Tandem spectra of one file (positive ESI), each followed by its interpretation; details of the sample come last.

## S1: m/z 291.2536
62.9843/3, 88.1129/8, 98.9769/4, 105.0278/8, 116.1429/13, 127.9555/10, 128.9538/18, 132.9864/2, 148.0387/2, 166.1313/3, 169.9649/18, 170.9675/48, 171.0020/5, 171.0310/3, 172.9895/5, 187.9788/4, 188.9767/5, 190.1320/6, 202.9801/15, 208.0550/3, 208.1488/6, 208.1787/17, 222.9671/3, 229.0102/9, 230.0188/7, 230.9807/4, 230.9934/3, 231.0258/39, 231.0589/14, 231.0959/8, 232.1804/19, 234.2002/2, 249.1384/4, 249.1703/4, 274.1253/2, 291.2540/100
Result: Neutral losses: C3H9N to 232.1804. Low-mass fragments fit 116.1429 C7H18N+, 88.1129 C5H14N+. No formula scored well. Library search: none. Eluted at 12.4 min.

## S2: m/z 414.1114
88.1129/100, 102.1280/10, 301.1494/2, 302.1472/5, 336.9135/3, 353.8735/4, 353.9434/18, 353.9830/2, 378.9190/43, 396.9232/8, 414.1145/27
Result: Low-mass fragments fit 102.1280 C6H16N+, 88.1129 C5H14N+. No formula scored well. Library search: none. Eluted at 12.2 min.

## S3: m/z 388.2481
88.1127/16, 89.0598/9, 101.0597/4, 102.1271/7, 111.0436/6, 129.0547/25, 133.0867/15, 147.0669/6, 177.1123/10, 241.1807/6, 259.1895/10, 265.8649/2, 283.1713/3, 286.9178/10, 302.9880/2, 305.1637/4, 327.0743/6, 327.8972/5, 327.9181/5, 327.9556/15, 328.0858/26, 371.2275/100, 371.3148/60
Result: Low-mass fragments fit 133.0867 C6H13O3+, 102.1271 C6H16N+, 89.0598 C4H9O2+, 88.1127 C5H14N+. No formula scored well. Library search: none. Eluted at 17.0 min.

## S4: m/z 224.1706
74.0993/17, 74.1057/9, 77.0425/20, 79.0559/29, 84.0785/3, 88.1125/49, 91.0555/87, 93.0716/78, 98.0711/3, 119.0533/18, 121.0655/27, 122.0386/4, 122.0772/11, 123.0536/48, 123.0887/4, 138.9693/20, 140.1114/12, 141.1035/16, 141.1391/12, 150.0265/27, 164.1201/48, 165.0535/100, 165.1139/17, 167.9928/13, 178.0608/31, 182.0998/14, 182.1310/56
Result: No formula scored well. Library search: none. Eluted at 17.9 min.

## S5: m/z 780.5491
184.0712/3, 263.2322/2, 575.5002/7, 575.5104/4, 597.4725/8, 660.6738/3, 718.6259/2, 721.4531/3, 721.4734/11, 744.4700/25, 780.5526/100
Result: Ion formula probably C42H80NNaO8P+. Eluted at 17.9 min.

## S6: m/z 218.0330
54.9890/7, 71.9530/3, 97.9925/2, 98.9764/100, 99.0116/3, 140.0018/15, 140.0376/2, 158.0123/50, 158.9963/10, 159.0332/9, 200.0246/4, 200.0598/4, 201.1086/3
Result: Probably not a sample metabolite as such: calcium adduct ion, CaC6H12NO5+. (p = 0.62). Eluted at 18.8 min.

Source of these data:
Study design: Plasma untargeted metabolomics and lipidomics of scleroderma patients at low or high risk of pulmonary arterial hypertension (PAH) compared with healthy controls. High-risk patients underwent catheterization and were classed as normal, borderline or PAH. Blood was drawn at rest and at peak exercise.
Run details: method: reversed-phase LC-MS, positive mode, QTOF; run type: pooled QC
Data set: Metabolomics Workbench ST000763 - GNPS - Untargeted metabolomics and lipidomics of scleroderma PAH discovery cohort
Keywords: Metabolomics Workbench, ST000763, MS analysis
